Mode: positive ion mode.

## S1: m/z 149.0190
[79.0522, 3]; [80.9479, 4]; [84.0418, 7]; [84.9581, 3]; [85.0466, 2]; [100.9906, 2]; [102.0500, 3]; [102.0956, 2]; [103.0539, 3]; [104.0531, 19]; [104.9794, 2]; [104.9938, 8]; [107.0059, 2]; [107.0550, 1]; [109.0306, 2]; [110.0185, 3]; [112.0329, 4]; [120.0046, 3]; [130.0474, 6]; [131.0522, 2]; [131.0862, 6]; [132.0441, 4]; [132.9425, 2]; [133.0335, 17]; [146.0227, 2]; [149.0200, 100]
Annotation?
Formula: undetermined. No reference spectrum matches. It comes off at 23 s.

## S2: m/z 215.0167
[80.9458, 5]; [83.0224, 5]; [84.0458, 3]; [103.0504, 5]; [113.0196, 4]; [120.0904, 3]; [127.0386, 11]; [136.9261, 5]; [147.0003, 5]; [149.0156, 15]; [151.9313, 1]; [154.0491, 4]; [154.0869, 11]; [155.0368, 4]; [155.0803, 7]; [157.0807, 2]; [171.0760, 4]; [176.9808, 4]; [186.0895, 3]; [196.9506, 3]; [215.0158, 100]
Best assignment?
Best ion formula, uncertain: C6H8NaO7+. This scan alone may not settle the call. It comes off at 25 s.

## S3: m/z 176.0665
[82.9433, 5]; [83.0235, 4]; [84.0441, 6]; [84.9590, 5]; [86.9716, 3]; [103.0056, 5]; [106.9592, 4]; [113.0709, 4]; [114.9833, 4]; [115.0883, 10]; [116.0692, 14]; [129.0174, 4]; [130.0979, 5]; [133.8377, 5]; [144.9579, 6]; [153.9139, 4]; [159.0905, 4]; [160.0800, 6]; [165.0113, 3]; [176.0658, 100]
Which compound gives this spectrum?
Small ions: 113.0709 C5H9N2O+, 84.0441 C4H6NO+, 83.0235 C3H3N2O+. Possible markers: 84.0441 (glutamate or glutamine fragment). Formula: undetermined. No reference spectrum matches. It comes off at 28 s.

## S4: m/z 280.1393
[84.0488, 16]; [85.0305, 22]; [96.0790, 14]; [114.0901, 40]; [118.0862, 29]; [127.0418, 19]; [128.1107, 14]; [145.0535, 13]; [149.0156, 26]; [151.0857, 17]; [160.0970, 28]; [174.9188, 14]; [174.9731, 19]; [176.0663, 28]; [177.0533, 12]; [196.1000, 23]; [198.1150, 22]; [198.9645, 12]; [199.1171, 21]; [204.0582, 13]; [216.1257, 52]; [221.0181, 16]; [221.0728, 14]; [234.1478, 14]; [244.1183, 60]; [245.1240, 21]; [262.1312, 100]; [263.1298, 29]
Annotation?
Best ion formula, uncertain: C11H22NO7+. It comes off at 28 s.

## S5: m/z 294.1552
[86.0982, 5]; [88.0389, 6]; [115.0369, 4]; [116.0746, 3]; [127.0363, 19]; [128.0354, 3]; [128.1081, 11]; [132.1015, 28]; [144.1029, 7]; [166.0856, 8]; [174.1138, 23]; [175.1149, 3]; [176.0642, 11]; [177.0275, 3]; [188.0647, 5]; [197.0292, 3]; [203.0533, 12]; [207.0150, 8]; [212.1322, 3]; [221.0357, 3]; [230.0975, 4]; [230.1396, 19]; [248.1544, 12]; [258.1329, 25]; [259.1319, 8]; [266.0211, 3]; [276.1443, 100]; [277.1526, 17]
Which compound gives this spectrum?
Ion formula C12H24NO7+; adduct and structure open. This scan alone may not settle the call. It comes off at 29 s.
Peak assignments: 88.0389 C3H6NO2+ | 128.1081 C7H14NO+ | 132.1015 C6H14NO2+ | 144.1029 C7H14NO2+ | 174.1138 C8H16NO3+ | 230.1396 C11H20NO4+ (loss of CH2O2 + H2O) | 276.1443 C12H22NO6+ (loss of H2O)

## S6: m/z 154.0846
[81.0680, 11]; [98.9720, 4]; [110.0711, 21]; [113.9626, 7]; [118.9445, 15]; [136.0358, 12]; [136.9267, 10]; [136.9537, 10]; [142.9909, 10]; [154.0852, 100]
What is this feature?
Best ion formula, uncertain: C6H13NNaO2+. This scan alone may not settle the call. It comes off at 29 s.

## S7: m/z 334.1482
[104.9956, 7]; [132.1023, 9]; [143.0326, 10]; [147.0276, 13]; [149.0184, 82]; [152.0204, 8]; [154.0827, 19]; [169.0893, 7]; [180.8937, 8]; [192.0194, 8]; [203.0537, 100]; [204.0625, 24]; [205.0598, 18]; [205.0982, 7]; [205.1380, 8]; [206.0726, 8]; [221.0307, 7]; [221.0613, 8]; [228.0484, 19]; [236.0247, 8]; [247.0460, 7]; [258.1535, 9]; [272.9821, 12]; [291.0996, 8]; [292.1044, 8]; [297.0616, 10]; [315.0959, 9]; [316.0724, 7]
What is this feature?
Best ion formula, uncertain: C18H24NO3S+. This scan alone may not settle the call. Some main peaks are unassigned, so the spectrum may be mixed. It comes off at 30 s.

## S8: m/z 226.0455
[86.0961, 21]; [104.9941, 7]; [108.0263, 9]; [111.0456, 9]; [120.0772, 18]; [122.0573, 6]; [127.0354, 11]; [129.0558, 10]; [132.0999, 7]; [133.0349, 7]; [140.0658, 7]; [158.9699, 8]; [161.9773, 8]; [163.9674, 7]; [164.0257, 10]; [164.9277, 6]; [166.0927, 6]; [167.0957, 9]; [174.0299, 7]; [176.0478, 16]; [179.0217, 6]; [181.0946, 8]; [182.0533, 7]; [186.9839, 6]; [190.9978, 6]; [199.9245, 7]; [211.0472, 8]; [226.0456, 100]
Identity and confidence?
Small ions: 86.0961 C5H12N+. Possible markers: 86.0961 (leucine or isoleucine immonium). Formula: undetermined. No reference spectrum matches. It comes off at 35 s.

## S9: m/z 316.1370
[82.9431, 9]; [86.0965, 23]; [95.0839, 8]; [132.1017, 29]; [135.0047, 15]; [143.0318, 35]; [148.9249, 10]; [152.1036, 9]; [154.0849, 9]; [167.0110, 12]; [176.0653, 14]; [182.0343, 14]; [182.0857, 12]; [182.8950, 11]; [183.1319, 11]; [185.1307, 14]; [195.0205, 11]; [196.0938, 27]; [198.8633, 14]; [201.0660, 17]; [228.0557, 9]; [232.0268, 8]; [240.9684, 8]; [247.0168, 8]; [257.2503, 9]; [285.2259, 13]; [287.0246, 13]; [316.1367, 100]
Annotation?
Best ion formula, uncertain: C12H23NNaO7+. This scan alone may not settle the call. It comes off at 39 s.

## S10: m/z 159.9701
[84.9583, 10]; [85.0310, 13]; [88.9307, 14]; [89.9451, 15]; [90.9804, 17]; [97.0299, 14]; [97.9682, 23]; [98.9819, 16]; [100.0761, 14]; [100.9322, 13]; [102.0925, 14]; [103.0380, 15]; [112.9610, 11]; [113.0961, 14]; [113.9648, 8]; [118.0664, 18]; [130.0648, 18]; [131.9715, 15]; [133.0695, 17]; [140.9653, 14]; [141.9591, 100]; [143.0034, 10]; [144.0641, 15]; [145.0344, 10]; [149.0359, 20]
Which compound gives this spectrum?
Precursor loses H2O to 141.9591. Formula: undetermined. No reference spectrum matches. It comes off at 41 s.

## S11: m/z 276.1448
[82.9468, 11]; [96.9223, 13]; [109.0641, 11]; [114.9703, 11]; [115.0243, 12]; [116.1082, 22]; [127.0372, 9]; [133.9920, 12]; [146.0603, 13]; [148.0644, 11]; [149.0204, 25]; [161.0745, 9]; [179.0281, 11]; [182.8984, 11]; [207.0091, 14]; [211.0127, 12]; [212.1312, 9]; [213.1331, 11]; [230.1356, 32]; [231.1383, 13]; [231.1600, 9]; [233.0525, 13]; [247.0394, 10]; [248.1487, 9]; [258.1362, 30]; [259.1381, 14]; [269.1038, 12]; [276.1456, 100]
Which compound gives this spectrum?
Best ion formula, uncertain: C12H22NO6+. This scan alone may not settle the call. It comes off at 42 s.

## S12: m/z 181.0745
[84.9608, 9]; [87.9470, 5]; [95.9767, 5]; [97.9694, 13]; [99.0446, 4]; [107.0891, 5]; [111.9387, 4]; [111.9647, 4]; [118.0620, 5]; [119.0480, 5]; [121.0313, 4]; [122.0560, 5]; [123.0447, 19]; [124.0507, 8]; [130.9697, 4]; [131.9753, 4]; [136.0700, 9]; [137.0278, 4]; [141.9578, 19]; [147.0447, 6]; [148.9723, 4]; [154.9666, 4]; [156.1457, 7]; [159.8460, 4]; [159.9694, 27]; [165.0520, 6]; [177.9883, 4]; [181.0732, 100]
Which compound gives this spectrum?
Reads as inorganic or metal-containing ion. This scan alone may not settle the call. It comes off at 46 s.

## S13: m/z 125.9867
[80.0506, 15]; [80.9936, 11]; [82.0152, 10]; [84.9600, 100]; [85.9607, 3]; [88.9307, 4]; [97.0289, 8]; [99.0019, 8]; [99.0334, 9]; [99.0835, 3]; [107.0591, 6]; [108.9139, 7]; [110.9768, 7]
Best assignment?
Reads as inorganic or metal-containing ion. It comes off at 48 s.

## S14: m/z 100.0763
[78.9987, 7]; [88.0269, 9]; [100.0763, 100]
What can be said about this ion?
Best ion formula, uncertain: C5H10NO+. This scan alone may not settle the call. It comes off at 50 s.

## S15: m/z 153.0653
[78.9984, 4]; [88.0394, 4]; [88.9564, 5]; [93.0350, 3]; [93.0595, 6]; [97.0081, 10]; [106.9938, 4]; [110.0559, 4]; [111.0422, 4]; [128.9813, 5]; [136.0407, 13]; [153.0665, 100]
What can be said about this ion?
Ion formula C7H9N2O2+; adduct and structure open. This scan alone may not settle the call. It comes off at 51 s.

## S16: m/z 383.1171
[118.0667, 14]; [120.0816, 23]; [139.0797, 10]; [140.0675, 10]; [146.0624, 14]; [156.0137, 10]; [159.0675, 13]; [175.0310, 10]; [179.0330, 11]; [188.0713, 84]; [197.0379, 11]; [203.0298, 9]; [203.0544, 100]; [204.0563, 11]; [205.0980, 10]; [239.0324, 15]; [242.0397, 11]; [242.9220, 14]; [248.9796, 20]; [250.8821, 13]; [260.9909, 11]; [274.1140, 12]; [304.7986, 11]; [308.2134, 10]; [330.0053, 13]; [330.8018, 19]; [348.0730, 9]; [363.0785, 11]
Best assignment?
Precursor loses C6H12O6 to 203.0544. Small ions: 120.0816 C8H10N+. Possible markers: 120.0816 (phenylalanine immonium). Formula: undetermined. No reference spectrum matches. It comes off at 52 s.

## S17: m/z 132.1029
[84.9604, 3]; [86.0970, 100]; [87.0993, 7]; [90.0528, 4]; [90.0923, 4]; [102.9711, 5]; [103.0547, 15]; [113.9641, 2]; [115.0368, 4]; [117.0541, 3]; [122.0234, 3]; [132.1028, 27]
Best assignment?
[M+H]+ of C6H13NO2; a weak lead is Leucine, CC(C)CC(N)C(=O)O or something close to it. It comes off at 59 s.
Peak assignments: 86.0970 C5H12N+ (loss of CH2O2) | 90.0923 C4H12NO+ (loss of C2H2O) | 132.1028 C6H14NO2+ precursor
Possible structures for C6H13NO2 [M+H]+ (probability): Leucine, CC(C)CC(N)C(=O)O (0.59) | Isoleucine, CCC(C)C(N)C(=O)O (0.05) | other (0.36)

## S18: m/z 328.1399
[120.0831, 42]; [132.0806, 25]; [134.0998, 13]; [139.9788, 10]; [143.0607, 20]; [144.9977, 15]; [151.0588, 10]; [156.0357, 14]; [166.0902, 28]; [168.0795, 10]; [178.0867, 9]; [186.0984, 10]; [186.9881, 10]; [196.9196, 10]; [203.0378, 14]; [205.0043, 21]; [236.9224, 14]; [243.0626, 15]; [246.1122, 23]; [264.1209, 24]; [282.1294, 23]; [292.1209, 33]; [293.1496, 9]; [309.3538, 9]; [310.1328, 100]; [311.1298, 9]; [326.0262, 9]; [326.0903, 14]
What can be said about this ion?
Best ion formula, uncertain: C15H22NO7+. Some main peaks are unassigned, so the spectrum may be mixed. It comes off at 65 s.

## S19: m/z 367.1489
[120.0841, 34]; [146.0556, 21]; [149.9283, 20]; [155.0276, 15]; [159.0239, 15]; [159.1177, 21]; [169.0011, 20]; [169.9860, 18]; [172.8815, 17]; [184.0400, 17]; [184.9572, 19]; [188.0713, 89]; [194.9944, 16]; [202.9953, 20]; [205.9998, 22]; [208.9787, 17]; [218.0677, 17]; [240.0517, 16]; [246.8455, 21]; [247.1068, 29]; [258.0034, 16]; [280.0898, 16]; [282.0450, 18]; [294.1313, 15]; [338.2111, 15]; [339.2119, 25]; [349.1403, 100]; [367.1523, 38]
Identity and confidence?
Best ion formula, uncertain: C17H23N2O7+. This scan alone may not settle the call. It comes off at 65 s.

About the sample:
Sample origin: Homo sapiens
Mass spectrometer: maXis 4G
Preparation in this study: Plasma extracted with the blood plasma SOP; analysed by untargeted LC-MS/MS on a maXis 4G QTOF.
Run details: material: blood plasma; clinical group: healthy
Study: Nobel twin study blood plasma
Accession: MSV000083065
